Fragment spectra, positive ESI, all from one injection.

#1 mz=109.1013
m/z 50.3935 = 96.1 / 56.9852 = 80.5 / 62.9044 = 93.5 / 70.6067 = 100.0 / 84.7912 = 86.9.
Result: Best ion formula, uncertain: C8H13+. Possibly formed in the source. Much of the strong signal is not assigned to this ion. The spectrum may be mixed. RT = 7.2 min Energy setting: 30.

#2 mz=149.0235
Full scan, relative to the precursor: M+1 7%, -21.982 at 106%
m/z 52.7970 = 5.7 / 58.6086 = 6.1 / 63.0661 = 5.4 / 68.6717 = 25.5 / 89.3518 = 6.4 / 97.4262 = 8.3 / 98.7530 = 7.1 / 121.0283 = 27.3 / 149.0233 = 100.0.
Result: Ion formula C8H5O3+; adduct and structure open. A better scan would help confirm this. RT = 7.2 min Energy setting: 30.

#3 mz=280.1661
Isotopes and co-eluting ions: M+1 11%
m/z 50.0127 = 3.8 / 142.0229 = 4.2 / 143.1682 = 4.4 / 149.0236 = 14.6 C8H5O3+ loss of C6H17N3 / 150.0268 = 14.9 / 191.0822 = 10.1 C10H11N2O2+ loss of C4H11NO / 217.0981 = 19.0 C12H13N2O2+ loss of C2H9NO / 235.1082 = 100.0 C12H15N2O3+ loss of C2H7N / 235.1302 = 9.4.
Result: Best ion formula, uncertain: C14H22N3O3+. A better scan would help confirm this. RT = 7.2 min Energy setting: 30.

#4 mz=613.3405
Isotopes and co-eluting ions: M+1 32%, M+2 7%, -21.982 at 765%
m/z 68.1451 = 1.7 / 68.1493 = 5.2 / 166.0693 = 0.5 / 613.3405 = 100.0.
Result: Ion formula C26H54NaO14+; adduct and structure open. This ion alone may not settle the call. RT = 7.2 min Energy setting: 30.

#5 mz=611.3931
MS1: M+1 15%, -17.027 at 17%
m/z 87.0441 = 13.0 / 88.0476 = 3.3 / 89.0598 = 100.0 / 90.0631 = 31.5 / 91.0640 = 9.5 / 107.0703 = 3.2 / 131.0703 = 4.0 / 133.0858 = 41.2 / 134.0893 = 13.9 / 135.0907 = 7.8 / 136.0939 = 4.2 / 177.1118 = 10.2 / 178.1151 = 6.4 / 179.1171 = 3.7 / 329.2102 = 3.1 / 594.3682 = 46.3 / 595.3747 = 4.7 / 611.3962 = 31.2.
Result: Neutral losses: NH3 to 594.3682. Low-mass fragments fit 89.0598 C4H9O2+, 87.0441 C4H7O2+. No formula scored well. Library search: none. RT = 7.2 min Energy setting: 30.

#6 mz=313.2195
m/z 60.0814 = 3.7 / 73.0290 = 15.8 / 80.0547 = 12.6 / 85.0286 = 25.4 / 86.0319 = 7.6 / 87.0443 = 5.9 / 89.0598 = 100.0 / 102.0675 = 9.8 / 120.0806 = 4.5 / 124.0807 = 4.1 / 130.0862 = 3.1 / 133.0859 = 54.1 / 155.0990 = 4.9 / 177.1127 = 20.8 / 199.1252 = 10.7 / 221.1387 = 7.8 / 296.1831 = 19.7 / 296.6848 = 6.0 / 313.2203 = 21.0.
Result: Best ion formula, uncertain: C17H30NO4+. What was isolated is the M+1 isotope of that ion. The spectrum may be mixed. RT = 7.2 min Energy setting: 30.

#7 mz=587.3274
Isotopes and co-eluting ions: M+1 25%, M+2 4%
m/z 59.0498 = 5.1 C3H7O+ / 73.0655 = 3.1 / 87.0442 = 43.4 C4H7O2+ / 89.0598 = 100.0 C4H9O2+ / 99.0442 = 3.2 / 103.0390 = 69.2 C4H7O3+ / 103.0754 = 4.6 C5H11O2+ / 107.0702 = 3.3 / 130.0862 = 3.6 / 131.0701 = 12.5 C6H11O3+ / 133.0859 = 54.6 / 147.0652 = 10.9 C6H11O4+ / 175.0975 = 5.6 C8H15O4+ / 177.1126 = 17.3 C8H17O4+ / 191.0912 = 8.5 C8H15O5+ / 207.1228 = 3.3 / 235.1175 = 3.5 / 587.3220 = 4.2 precursor.
Result: Best ion formula, uncertain: C26H51O14+. RT = 7.2 min Energy setting: 30.

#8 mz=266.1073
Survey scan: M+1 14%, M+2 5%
m/z 59.0498 = 5.8 C3H7O+ / 134.0462 = 6.4 C5H4N5+ loss of C6H12OS / 165.0229 = 4.2 C6H5N4S+ from *c1nc(SC)nc2nc[nH]c12 / 182.0496 = 99.2 C6H8N5S+ from *Nc1nc(SC)nc2nc[nH]c12 / 194.0495 = 9.0 C7H8N5S+ from *CNc1nc(SC)nc2nc[nH]c12 / 205.0562 = 3.5 / 231.0695 = 10.7 C11H11N4S+ loss of H2O + NH3 / 248.0968 = 31.6 C11H14N5S+ loss of H2O / 266.1072 = 100.0 precursor.
Result: [M+H]+ of C11H15N5OS, probably CSc1nc(NCC=C(C)CO)c2[nH]cnc2n1. Likely class: Imidazopyrimidines. RT = 7.3 min Energy setting: 30.
Structure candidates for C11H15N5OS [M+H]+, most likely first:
  CSc1nc(NCC=C(C)CO)c2[nH]cnc2n1 (0.80)
  not listed (0.20)

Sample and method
Acquired on: Thermo Scientific Q Exactive Plus
Repository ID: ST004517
